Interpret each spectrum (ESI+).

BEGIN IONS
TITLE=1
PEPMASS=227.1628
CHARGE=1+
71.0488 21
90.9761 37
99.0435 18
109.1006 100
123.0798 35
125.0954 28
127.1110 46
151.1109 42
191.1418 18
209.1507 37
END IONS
Ion C13H23O3+, likely [M+H]+ of C13H22O3; structure open. Confidence 0.88. Retention time: 4.5 min.
Chance of each structure for C13H22O3 [M+H]+: 0.19 6,6-dimethyl-2,5,10-undecanetrione, CC(=O)CCCC(C)(C)C(=O)CCC(C)=O; 0.81 not listed
Assigned peaks: m/z 71.0488 C4H7O+; m/z 99.0435 C5H7O2+; m/z 109.1006 C8H13+; m/z 123.0798 C8H11O+; m/z 125.0954 C8H13O+; m/z 127.1110 C8H15O+; m/z 151.1109 C10H15O+ loss of C3H8O2; m/z 191.1418 C13H19O+ loss of 2 H2O

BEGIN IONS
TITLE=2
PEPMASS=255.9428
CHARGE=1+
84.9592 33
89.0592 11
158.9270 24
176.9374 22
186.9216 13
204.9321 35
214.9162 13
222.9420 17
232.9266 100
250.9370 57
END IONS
Reads as inorganic or metal-containing ion. Confidence 0.80. Retention time: 4.6 min.

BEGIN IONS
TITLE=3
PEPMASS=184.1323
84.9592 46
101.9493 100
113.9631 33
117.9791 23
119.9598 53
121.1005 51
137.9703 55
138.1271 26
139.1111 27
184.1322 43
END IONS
Tentative composition C10H18NO2+. Some main peaks are unassigned, so the spectrum may be mixed. Retention time: 4.6 min.

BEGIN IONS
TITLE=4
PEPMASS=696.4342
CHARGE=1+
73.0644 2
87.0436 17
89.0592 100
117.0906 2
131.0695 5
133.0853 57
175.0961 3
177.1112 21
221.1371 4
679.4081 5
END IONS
[M+NH4]+ of C30H62O16, probably HO-PEG15-OH, OCCOCCOCCOCCOCCOCCOCCOCCOCCOCCOCCOCCOCCOCCOCCO. Class: Organooxygen compounds. Confidence 0.89. Retention time: 4.6 min.
Chance of each structure for C30H62O16 [M+NH4]+: 0.89 HO-PEG15-OH, OCCOCCOCCOCCOCCOCCOCCOCCOCCOCCOCCOCCOCCOCCOCCO; 0.11 not listed
Assigned peaks: m/z 87.0436 C4H7O2+; m/z 89.0592 C4H9O2+ (*CCOCCO); m/z 131.0695 C6H11O3+; m/z 133.0853 C6H13O3+ (*CCOCCOCCO); m/z 177.1112 C8H17O4+ (*CCOCCOCCOCCO); m/z 221.1371 C10H21O5+ (*CCOCCOCCOCCOCCO); m/z 679.4081 C30H63O16+ loss of NH3

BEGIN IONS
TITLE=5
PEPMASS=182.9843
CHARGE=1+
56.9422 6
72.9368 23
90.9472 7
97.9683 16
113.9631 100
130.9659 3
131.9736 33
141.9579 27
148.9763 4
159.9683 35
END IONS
Reads as inorganic or metal-containing ion. Confidence 0.80. Retention time: 4.6 min.

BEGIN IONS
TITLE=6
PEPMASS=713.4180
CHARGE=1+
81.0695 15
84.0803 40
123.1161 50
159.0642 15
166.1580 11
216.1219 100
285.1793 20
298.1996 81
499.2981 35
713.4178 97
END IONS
Tentative composition C36H61N2O12+. Confidence 0.67. Retention time: 4.7 min.
Assigned peaks: m/z 81.0695 C6H9+; m/z 84.0803 C5H10N+; m/z 123.1161 C9H15+; m/z 159.0642 C7H11O4+; m/z 166.1580 C11H20N+; m/z 216.1219 C10H18NO4+; m/z 285.1793 C14H25N2O4+; m/z 298.1996 C16H28NO4+; m/z 499.2981 C25H43N2O8+; m/z 713.4178 C36H61N2O12+ (precursor)

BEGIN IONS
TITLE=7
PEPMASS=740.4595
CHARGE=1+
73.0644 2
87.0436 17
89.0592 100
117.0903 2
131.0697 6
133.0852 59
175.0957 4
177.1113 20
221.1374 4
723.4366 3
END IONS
[M+NH4]+ of C32H66O17, probably HO-PEG16-OH, OCCOCCOCCOCCOCCOCCOCCOCCOCCOCCOCCOCCOCCOCCOCCOCCO. Class: Organooxygen compounds. Confidence 0.84. Retention time: 4.7 min.
Chance of each structure for C32H66O17 [M+NH4]+: 0.84 HO-PEG16-OH, OCCOCCOCCOCCOCCOCCOCCOCCOCCOCCOCCOCCOCCOCCOCCOCCO; 0.16 not listed
Assigned peaks: m/z 87.0436 C4H7O2+; m/z 89.0592 C4H9O2+ (*CCOCCO); m/z 131.0697 C6H11O3+; m/z 133.0852 C6H13O3+ (*CCOCCOCCO); m/z 177.1113 C8H17O4+ (*CCOCCOCCOCCO)

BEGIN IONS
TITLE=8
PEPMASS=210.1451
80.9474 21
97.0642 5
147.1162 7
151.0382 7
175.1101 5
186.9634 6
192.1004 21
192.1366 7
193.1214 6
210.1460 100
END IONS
The ion is C10H21NNaO2+. This ion alone may not settle the call. Retention time: 4.8 min.

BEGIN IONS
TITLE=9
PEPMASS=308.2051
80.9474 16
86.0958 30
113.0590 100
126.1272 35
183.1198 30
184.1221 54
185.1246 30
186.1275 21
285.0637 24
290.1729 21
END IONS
Tentative composition C14H30NO6+. This ion alone may not settle the call. Retention time: 4.8 min.

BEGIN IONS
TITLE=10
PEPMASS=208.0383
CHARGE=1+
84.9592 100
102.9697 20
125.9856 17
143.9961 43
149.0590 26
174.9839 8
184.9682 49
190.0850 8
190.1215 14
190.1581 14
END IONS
Reads as calcium adduct ion (CaC7H10N3O2+). Confidence 0.66. Retention time: 4.9 min.

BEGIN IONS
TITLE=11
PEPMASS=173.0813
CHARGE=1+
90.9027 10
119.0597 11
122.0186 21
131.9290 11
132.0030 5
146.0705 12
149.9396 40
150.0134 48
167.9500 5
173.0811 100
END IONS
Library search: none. Formula: undetermined. Precursor loses HCN to 146.0705. Fragments with one fitting formula: 146.0705 C8H8N3+, 119.0597 C7H7N2+. Retention time: 4.9 min.

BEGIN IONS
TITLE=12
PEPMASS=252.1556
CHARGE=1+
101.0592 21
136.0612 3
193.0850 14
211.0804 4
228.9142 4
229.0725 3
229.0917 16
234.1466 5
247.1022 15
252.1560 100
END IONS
Tentative composition C12H23NNaO3+. This ion alone may not settle the call. Retention time: 4.9 min.

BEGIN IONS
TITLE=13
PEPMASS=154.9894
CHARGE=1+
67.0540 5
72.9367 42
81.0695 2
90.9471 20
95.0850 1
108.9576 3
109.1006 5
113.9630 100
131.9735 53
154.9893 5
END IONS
Reads as inorganic or metal-containing ion. Confidence 0.80. Retention time: 4.9 min.

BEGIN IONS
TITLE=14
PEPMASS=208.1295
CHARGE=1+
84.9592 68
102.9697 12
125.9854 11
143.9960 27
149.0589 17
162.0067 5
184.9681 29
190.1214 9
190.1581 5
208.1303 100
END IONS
The ion is C10H19NNaO2+. This ion alone may not settle the call. Some main peaks are unassigned, so the spectrum may be mixed. Retention time: 4.9 min.

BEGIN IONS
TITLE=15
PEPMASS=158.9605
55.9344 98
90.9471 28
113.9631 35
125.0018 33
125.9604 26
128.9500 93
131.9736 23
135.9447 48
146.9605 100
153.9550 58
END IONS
Reads as inorganic or metal-containing ion. Confidence 0.80. Retention time: 5.0 min.

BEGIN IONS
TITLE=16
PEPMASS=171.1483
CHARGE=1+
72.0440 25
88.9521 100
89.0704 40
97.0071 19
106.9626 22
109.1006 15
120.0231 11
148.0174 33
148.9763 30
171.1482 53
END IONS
Ion C9H19N2O+, likely [M+H]+ of C9H18N2O; structure open. Some main peaks are unassigned, so the spectrum may be mixed. Retention time: 5.0 min.

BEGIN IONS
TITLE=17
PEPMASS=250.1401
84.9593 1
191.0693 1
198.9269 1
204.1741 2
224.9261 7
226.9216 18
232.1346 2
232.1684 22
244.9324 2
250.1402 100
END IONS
The ion is C12H21NNaO3+. This ion alone may not settle the call. Retention time: 5.1 min.

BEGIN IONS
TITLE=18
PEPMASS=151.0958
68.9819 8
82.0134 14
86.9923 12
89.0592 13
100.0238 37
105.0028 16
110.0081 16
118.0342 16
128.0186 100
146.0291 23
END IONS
Tentative composition C6H15O4+. Possibly formed in the source. Some main peaks are unassigned, so the spectrum may be mixed. Retention time: 5.1 min.

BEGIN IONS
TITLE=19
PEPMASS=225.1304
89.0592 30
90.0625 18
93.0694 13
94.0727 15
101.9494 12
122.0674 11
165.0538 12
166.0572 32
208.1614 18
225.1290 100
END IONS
The ion is C12H18NO3+. The selected precursor is its M+1 isotope peak. Retention time: 5.1 min.

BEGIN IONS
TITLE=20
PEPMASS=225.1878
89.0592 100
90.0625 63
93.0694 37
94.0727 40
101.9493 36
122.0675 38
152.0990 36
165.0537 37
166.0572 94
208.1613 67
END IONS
The ion is C10H26NO4+. The selected precursor is its M+1 isotope peak. Retention time: 5.1 min.

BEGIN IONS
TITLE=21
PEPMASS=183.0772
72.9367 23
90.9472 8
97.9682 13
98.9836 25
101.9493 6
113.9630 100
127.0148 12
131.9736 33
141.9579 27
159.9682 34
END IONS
The ion is C11H12NaO+. This ion alone may not settle the call. Some main peaks are unassigned, so the spectrum may be mixed. Retention time: 5.1 min.

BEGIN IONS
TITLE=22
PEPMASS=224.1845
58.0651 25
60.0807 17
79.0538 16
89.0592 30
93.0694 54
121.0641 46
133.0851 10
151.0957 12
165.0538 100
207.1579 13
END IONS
The ion is C10H26NO4+. Class: Organooxygen compounds. Confidence 0.99. Retention time: 5.2 min.
Assigned peaks: m/z 79.0538 C6H7+; m/z 89.0592 C4H9O2+; m/z 93.0694 C7H9+; m/z 151.0957 C6H15O4+ loss of C4H11N; m/z 207.1579 C10H23O4+ loss of NH3

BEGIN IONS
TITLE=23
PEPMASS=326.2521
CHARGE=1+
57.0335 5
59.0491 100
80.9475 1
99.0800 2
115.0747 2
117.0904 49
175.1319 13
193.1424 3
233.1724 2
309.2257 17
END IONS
[M+NH4]+ of C15H32O6, probably PPG (5), CC(O)COC(C)COC(C)COC(C)COC(C)CO. Confidence 0.71. Retention time: 5.2 min.
Chance of each structure for C15H32O6 [M+NH4]+: 0.71 PPG (5), CC(O)COC(C)COC(C)COC(C)COC(C)CO; 0.09 OCCCOCCCOCCCOCCCOCCCO; 0.03 CC(O)COCC(C)OC(C)COCC(C)OC(C)CO; 0.17 not listed
Assigned peaks: m/z 57.0335 C3H5O+; m/z 59.0491 C3H7O+; m/z 117.0904 C6H13O2+; m/z 175.1319 C9H19O3+; m/z 309.2257 C15H33O6+ loss of NH3

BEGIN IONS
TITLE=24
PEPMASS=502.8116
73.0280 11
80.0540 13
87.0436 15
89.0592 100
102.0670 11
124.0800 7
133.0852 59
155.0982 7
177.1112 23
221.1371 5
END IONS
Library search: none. Formula: undetermined. Fragments with one fitting formula: 133.0852 C6H13O3+, 89.0592 C4H9O2+, 87.0436 C4H7O2+, 73.0280 C3H5O2+. Retention time: 5.3 min.

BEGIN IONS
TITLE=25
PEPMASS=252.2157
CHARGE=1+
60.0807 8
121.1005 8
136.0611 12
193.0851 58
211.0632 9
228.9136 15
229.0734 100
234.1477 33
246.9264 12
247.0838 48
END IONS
Tentative composition C12H30NO4+. This ion alone may not settle the call. Retention time: 5.3 min.

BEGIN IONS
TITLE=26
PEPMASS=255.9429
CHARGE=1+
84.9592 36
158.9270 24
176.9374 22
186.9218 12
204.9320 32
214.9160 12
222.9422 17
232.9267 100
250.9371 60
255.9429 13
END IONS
Reads as inorganic or metal-containing ion. Confidence 0.80. Retention time: 5.3 min.

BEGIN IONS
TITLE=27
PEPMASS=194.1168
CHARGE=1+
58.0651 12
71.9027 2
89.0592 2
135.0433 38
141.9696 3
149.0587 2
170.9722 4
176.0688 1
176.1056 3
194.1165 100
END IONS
Ion C11H16NO2+, likely [M]+ of C11H16NO2; structure open. Confidence 0.84. Retention time: 5.4 min.
Chance of each structure for C11H16NO2 [M]+: 0.51 (4-carboxyphenyl)methyl-trimethylazanium, C[N+](C)(C)Cc1ccc(C(=O)O)cc1; 0.06 (3-carboxyphenyl)methyl-trimethylazanium, C[N+](C)(C)Cc1cccc(C(=O)O)c1; 0.43 not listed
Assigned peaks: m/z 58.0651 C3H8N+; m/z 135.0433 C8H7O2+ loss of C3H9N; m/z 149.0587 C9H9O2+ loss of C2H7N; m/z 176.1056 C11H14NO+ loss of H2O; m/z 194.1165 C11H16NO2+ (precursor)

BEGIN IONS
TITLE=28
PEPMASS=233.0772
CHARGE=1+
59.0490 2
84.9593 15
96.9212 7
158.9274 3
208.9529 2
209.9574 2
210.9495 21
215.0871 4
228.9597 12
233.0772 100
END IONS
Tentative composition C11H14NaO4+. A better scan would help confirm this. Retention time: 5.4 min.

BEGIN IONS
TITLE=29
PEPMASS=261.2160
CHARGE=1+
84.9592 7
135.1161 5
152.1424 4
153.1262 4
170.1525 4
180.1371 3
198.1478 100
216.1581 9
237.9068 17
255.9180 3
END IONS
Ion C13H29N2O3+, likely [M+NH4]+ of C13H25NO3; structure open. Confidence 0.70. Retention time: 5.4 min.
Chance of each structure for C13H25NO3 [M+NH4]+: 0.17 CN(C)C(=O)CCCCCCCCCC(=O)O (in silico); 0.05 11-(ethylamino)-11-oxoundecanoic acid, CCNC(=O)CCCCCCCCCC(=O)O; 0.78 not listed
Assigned peaks: m/z 135.1161 C10H15+; m/z 152.1424 C10H18N+; m/z 153.1262 C10H17O+; m/z 198.1478 C11H20NO2+ loss of C2H9NO; m/z 216.1581 C11H22NO3+ loss of C2H7N

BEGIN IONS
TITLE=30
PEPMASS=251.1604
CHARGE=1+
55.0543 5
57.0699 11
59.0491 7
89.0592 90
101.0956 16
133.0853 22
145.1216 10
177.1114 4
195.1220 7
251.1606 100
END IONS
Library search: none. Formula candidates: C13H24NaO3+ 0.17. Fragments with one fitting formula: 145.1216 C8H17O2+, 133.0853 C6H13O3+, 101.0956 C6H13O+, 89.0592 C4H9O2+, 59.0491 C3H7O+, 57.0699 C4H9+, 55.0543 C4H7+. Retention time: 5.4 min.

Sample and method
Sample metadata: method: laboratory 30; run type: blank
Dataset: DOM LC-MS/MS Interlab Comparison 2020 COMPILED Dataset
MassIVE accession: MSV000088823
